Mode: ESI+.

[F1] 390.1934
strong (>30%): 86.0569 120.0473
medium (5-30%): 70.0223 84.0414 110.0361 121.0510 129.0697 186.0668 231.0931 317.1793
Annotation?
Fragments with one fitting formula: 129.0697 C10H9+. Eluted at 3.3 min.

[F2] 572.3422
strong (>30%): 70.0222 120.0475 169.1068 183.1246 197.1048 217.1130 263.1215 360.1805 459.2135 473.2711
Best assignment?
Unassigned. Eluted at 3.3 min.

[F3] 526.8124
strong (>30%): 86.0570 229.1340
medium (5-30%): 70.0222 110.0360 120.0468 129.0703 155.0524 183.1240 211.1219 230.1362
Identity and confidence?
Fragments with one fitting formula: 129.0703 C10H9+. Eluted at 3.3 min.

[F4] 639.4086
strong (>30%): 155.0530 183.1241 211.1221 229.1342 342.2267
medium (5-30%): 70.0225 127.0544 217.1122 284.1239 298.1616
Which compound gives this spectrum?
Fragments with one fitting formula: 127.0544 C10H7+. Eluted at 3.4 min.

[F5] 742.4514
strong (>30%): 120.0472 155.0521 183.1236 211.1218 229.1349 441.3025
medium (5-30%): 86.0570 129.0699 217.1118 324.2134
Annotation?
Tentative composition C38H60N7O8+. This spectrum alone may not be enough to confirm it. Estimated probability 0.54. Eluted at 3.6 min.
Ranked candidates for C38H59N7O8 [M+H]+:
CCC(C)C(NC(=O)C(NC(=O)C1CCCN1C(=O)C(Cc1ccccc1)NC(=O)C1CCCN1C(=O)CN)C(C)CC)C(=O)NC(C(=O)O)C(C)C: 0.11
CCC(C)C(NC(=O)C1CCCN1C(=O)C(Cc1ccccc1)NC(=O)C1CCCN1C(=O)CN)C(=O)NC(CC(C)C)C(=O)NC(C(=O)O)C(C)C: 0.06
none of these: 0.83

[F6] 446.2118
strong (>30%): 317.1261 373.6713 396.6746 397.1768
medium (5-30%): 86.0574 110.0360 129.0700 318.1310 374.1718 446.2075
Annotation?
Fragments with one fitting formula: 129.0700 C10H9+. Eluted at 3.7 min.

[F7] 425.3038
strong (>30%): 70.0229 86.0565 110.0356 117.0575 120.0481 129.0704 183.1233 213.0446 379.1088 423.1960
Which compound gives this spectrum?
Fragments with one fitting formula: 129.0704 C10H9+. Eluted at 3.7 min.

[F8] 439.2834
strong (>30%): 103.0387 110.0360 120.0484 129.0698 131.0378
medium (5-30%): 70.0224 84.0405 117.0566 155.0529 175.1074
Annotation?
Fragments with one fitting formula: 129.0698 C10H9+, 103.0387 C4H7O3+. Eluted at 3.8 min.

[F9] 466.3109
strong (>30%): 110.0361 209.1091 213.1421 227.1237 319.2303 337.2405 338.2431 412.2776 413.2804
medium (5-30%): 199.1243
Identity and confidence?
Precursor loses 3 H2O to 412.2776. Eluted at 3.8 min.

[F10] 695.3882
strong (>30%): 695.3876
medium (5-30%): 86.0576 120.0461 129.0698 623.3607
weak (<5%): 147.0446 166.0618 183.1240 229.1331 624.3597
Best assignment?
Fragments with one fitting formula: 129.0698 C10H9+. Eluted at 3.9 min.

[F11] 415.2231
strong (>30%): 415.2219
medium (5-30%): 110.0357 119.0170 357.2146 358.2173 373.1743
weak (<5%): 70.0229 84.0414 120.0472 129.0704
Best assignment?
Precursor loses C3H6 to 373.1743. Fragments with one fitting formula: 129.0704 C10H9+. Eluted at 4.0 min.

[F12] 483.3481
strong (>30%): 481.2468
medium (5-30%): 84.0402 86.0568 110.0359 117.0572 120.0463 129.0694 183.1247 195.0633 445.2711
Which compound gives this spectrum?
Tentative composition C31H47O4+. A better scan would help confirm this. Some main peaks are unassigned, so the spectrum may be mixed. Eluted at 4.0 min.

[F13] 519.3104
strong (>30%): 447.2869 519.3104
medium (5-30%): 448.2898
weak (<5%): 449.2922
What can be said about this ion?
Ion C31H44NaO5+, likely [M+Na]+ of C31H44O5; structure open. A better scan would help confirm this. Estimated probability 0.70. Eluted at 4.0 min.

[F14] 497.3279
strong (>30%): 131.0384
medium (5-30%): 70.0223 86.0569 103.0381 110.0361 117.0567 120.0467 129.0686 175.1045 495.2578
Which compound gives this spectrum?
Tentative composition C31H45O5+. Another ion of the same compound would help confirm this. Some main peaks are unassigned, so the spectrum may be mixed. Eluted at 4.0 min.

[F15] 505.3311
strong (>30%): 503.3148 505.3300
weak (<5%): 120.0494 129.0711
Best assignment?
Tentative composition C31H46NaO4+. Another ion of the same compound would help confirm this. Eluted at 4.1 min.

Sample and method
Species: Paenibacillus
Acquired on: impact HD
Study design: Paenibacillus cultures were grown in nutrient broth or BHI medium supplemented with coffee extracts or other additives (S1, S2) at several doses. Cultures were sampled at 48 h and 96 h to see how additives change the metabolome.
Sample: medium: Nutrient Broth; time: 96 h; material: bacterial culture extract
Data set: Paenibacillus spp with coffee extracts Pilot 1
